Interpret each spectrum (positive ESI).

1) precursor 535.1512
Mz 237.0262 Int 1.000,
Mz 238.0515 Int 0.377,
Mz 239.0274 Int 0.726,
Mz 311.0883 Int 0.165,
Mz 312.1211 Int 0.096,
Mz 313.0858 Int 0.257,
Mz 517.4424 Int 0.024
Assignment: Tentative formulas, best first: C22H28N2NaO12+ (85% of fragment height). Eluted at 14.3 min.

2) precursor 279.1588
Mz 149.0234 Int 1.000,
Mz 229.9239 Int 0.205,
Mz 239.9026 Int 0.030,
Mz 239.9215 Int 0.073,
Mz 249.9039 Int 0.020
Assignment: C16H23O4+; most likely C16H22O4 as [M+H]+. No structure assigned. Estimated probability 0.92. Eluted at 14.6 min.
Possible structures for C16H22O4 [M+H]+ (probability): Dibutyl phthalate, CCCCOC(=O)c1ccccc1C(=O)OCCCC (0.30) | Diisobutyl phthalate, CC(C)COC(=O)c1ccccc1C(=O)OCC(C)C (0.08) | MEHP, CCCCC(CC)COC(=O)c1ccccc1C(=O)O (0.05) | Octyl hydrogen phthalate, CCCCCCCCOC(=O)c1ccccc1C(=O)O (0.05) | none of these (0.52)

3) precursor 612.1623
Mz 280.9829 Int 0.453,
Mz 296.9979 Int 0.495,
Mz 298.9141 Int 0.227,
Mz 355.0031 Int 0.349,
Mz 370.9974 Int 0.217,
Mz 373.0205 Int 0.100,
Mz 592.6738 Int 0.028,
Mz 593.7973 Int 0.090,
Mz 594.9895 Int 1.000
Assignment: Reads as siloxane background ion. This scan alone may not settle the call. Estimated probability 0.93. Eluted at 14.2 min.

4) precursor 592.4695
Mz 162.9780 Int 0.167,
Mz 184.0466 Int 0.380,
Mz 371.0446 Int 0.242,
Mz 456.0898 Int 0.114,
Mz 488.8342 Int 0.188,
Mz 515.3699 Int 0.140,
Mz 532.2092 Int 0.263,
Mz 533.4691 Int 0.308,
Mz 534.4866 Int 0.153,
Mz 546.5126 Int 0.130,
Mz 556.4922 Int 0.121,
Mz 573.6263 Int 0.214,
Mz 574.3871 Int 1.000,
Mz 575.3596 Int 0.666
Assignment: Ion formula C32H67NO6P+; adduct and structure open. This scan alone may not settle the call. Some main peaks are unassigned, so the spectrum may be mixed. Eluted at 14.6 min.

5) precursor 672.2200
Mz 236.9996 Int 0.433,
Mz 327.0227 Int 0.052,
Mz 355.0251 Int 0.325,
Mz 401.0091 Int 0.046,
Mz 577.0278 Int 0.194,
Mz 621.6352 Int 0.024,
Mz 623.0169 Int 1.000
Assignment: Reads as siloxane background ion. This scan alone may not settle the call. Estimated probability 0.93. Eluted at 13.9 min.

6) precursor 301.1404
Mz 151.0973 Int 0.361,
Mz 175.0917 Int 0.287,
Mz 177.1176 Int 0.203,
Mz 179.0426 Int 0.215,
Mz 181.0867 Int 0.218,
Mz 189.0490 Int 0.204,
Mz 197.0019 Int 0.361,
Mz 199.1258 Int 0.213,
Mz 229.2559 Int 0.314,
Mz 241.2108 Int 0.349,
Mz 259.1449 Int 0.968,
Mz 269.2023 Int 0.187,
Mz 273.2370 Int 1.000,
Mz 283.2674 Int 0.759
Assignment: Tentative composition C16H22NaO4+. This scan alone may not settle the call. Eluted at 14.6 min.

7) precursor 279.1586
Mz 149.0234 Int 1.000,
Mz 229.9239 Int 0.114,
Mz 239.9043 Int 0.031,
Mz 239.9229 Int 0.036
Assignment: C16H23O4+; most likely C16H22O4 as [M+H]+. No structure assigned. Estimated probability 0.92. Eluted at 15.4 min.
Possible structures for C16H22O4 [M+H]+ (probability): Dibutyl phthalate, CCCCOC(=O)c1ccccc1C(=O)OCCCC (0.30) | Diisobutyl phthalate, CC(C)COC(=O)c1ccccc1C(=O)OCC(C)C (0.08) | MEHP, CCCCC(CC)COC(=O)c1ccccc1C(=O)O (0.05) | Octyl hydrogen phthalate, CCCCCCCCOC(=O)c1ccccc1C(=O)O (0.05) | none of these (0.52)

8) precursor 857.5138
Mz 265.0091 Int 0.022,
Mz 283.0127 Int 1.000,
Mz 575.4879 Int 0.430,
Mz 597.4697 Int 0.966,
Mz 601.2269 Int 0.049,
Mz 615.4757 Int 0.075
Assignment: Fragment formulas: 597.4697 C33H66NaO7+, 575.4879 C33H67O7+. Probably PI 34:2, C43H79O13P, as [M+Na]+. Estimated probability 0.81. Eluted at 15.2 min.

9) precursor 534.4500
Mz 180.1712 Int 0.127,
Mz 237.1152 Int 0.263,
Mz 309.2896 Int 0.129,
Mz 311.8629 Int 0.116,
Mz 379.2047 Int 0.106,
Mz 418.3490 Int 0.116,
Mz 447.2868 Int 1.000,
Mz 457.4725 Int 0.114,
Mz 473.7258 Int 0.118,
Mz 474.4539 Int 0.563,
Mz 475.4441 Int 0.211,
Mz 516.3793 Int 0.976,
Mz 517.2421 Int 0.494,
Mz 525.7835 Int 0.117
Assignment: Tentative composition C33H60NO4+. This scan alone may not settle the call. Some main peaks are unassigned, so the spectrum may be mixed. Eluted at 15.1 min.

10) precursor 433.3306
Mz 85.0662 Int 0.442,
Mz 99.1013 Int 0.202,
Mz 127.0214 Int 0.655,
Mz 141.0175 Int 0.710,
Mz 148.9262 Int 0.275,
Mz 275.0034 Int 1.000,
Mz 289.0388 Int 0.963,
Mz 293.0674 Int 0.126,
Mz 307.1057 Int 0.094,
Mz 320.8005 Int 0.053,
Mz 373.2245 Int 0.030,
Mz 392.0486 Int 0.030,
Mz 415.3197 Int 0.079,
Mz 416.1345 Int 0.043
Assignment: Assigned ions: 415.3197 C27H43O3+, 141.0175 C6H5O4+. Tentative composition C27H45O4+. Some main peaks are unassigned, so the spectrum may be mixed. Eluted at 14.7 min.

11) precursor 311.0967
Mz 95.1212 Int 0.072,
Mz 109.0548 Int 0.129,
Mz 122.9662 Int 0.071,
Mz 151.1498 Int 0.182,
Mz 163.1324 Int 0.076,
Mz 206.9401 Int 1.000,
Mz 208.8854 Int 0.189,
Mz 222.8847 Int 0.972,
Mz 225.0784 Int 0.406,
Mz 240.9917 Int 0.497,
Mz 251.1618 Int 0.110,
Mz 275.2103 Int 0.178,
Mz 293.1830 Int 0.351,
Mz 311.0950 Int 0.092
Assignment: Reads as siloxane background ion. This scan alone may not settle the call. Estimated probability 0.93. Eluted at 14.3 min.

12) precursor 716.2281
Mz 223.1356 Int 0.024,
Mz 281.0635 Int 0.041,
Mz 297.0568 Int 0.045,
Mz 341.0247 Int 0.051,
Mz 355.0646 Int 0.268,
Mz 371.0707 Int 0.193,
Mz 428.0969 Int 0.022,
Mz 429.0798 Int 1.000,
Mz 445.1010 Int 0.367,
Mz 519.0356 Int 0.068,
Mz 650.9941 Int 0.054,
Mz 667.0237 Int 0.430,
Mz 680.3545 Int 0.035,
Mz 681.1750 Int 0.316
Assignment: Reads as siloxane background ion. This scan alone may not settle the call. Estimated probability 0.93. Eluted at 15.2 min.

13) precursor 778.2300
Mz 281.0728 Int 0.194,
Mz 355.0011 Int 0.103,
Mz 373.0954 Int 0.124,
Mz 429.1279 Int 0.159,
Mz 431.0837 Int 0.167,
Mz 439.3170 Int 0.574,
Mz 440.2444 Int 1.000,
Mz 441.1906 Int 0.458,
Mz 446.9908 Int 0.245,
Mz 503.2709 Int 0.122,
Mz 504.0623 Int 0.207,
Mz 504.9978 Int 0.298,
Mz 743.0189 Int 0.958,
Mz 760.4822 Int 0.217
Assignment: Reads as siloxane background ion. This scan alone may not settle the call. Estimated probability 0.93. Eluted at 13.8 min.

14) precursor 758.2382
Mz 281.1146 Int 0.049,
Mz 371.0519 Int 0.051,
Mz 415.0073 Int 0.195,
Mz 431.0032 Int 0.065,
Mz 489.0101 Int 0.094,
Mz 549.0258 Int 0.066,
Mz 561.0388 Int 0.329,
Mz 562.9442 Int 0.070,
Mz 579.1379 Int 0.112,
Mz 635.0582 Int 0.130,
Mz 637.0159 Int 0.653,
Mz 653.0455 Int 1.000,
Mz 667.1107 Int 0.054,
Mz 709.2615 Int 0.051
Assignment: Reads as siloxane background ion. This scan alone may not settle the call. Estimated probability 0.93. Eluted at 15.4 min.

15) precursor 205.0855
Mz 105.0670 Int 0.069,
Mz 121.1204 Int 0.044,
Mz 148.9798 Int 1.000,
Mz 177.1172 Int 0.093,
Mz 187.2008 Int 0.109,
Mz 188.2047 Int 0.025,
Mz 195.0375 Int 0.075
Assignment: Tentative composition C12H13O3+. This scan alone may not settle the call. Some main peaks are unassigned, so the spectrum may be mixed. Eluted at 15.1 min.

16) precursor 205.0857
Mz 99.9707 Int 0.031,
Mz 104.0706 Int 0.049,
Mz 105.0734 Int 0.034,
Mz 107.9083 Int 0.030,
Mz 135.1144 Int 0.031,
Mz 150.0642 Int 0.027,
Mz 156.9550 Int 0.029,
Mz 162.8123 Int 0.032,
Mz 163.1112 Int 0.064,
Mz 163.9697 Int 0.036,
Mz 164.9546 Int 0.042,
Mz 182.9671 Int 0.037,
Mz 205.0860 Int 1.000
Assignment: Tentative composition C12H13O3+. This scan alone may not settle the call. Eluted at 14.6 min.

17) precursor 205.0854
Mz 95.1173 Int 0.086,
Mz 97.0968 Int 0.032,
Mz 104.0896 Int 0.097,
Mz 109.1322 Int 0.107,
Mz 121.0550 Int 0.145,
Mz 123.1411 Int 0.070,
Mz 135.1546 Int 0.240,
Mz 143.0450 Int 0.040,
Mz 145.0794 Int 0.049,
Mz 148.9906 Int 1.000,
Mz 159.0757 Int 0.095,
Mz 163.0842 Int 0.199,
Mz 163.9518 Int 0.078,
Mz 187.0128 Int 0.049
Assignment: Tentative composition C12H13O3+. This scan alone may not settle the call. Some main peaks are unassigned, so the spectrum may be mixed. Eluted at 13.9 min.

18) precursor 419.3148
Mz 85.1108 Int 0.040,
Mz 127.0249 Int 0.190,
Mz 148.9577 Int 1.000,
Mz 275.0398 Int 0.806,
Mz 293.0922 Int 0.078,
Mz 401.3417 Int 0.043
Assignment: Ion formula C26H43O4+; adduct and structure open. This scan alone may not settle the call. Some main peaks are unassigned, so the spectrum may be mixed. Eluted at 14.9 min.

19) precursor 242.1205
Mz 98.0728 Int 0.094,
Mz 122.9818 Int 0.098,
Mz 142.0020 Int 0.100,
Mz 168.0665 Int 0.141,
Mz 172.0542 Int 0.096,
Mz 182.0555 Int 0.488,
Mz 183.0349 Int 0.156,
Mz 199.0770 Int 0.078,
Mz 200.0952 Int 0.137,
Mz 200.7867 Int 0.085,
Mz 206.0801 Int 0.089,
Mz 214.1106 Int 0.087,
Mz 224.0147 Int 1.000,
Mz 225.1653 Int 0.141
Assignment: Tentative composition C12H20NO2S+. This scan alone may not settle the call. Some main peaks are unassigned, so the spectrum may be mixed. Eluted at 14.5 min.

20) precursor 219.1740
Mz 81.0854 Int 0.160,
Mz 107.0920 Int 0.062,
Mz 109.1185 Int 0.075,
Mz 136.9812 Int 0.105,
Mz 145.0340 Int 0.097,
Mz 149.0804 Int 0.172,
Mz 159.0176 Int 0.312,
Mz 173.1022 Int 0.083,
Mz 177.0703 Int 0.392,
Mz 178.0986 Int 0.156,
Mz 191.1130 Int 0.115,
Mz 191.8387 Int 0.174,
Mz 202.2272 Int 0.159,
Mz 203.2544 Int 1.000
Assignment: Ion formula C15H23O+; adduct and structure open. This scan alone may not settle the call. Some main peaks are unassigned, so the spectrum may be mixed. Eluted at 14.2 min.

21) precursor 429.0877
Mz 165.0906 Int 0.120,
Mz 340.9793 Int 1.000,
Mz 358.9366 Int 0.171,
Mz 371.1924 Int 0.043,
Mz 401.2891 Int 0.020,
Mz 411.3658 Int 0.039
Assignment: Reads as siloxane background ion. This scan alone may not settle the call. Estimated probability 0.93. Eluted at 15.1 min.

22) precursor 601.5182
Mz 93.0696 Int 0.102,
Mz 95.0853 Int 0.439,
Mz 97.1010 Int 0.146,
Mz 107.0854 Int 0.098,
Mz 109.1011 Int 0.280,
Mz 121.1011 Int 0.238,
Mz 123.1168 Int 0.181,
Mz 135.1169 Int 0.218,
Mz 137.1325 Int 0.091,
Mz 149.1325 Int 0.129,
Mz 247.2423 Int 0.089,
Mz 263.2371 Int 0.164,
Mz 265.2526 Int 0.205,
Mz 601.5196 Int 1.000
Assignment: Main product ions: 265.2526 C18H33O+, 135.1169 C10H15+, 123.1168 C9H15+, 121.1011 C9H13+, 109.1011 C8H13+, 95.0853 C7H11+. C39H69O4+; most likely C39H70O5 as [M+H-H2O]+. No structure assigned. Estimated probability 0.84. Eluted at 15.4 min.

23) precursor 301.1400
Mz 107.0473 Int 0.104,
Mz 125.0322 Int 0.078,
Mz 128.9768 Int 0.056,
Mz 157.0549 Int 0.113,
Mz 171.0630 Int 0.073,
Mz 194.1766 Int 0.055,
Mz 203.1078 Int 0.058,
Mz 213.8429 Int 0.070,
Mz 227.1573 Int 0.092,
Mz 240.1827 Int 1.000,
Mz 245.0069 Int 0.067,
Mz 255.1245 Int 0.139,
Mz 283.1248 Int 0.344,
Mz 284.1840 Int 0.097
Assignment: Ion formula C16H22NaO4+; adduct and structure open. Another ion of the same compound would help confirm this. Some main peaks are unassigned, so the spectrum may be mixed. Eluted at 15.5 min.

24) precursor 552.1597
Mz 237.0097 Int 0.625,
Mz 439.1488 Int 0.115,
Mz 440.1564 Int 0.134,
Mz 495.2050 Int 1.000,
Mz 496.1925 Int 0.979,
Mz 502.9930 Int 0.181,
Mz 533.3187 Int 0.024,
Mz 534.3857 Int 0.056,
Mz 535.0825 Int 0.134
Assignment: Reads as siloxane background ion. This scan alone may not settle the call. Estimated probability 0.93. Eluted at 15.0 min.

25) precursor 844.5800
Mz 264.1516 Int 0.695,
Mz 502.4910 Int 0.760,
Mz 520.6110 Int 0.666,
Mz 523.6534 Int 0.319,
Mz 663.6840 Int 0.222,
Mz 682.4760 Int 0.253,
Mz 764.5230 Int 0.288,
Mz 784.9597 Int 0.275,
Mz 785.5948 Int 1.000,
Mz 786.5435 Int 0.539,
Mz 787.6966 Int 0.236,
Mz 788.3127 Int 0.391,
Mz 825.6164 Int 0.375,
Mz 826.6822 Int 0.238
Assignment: Tentative composition C49H83NO8P+. This scan alone may not settle the call. Eluted at 14.1 min.

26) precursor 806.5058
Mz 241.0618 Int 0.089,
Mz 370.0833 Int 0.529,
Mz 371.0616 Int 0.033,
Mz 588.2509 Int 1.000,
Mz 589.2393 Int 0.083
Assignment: Tentative composition C48H69N3NaO6+. This scan alone may not settle the call. Some main peaks are unassigned, so the spectrum may be mixed. Eluted at 14.0 min.

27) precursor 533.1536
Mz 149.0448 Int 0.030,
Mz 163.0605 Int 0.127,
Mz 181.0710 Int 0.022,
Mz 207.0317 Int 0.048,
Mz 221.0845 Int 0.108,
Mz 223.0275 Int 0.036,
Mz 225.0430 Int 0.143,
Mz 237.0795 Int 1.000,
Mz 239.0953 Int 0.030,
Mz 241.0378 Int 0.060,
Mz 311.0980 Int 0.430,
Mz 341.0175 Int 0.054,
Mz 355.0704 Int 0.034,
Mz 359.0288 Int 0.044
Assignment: Tentative formulas, best first: C20H29N4O11S+ (100% of fragment height). Eluted at 14.2 min.

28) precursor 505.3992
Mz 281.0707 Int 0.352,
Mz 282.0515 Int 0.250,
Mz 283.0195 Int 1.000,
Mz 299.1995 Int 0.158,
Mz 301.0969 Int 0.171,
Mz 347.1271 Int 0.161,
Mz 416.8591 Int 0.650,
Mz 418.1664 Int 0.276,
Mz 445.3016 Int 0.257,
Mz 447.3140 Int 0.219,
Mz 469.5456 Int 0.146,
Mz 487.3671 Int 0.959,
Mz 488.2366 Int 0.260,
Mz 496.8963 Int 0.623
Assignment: Tentative composition C30H53N2O4+. This scan alone may not settle the call. Some main peaks are unassigned, so the spectrum may be mixed. Eluted at 15.6 min.

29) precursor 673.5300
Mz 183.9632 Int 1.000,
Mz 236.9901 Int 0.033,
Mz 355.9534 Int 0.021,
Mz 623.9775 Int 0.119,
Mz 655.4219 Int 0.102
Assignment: Reads as inorganic or metal-containing ion. Estimated probability 0.65. Eluted at 13.9 min.

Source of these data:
MS platform: LTQ Velos ETD
This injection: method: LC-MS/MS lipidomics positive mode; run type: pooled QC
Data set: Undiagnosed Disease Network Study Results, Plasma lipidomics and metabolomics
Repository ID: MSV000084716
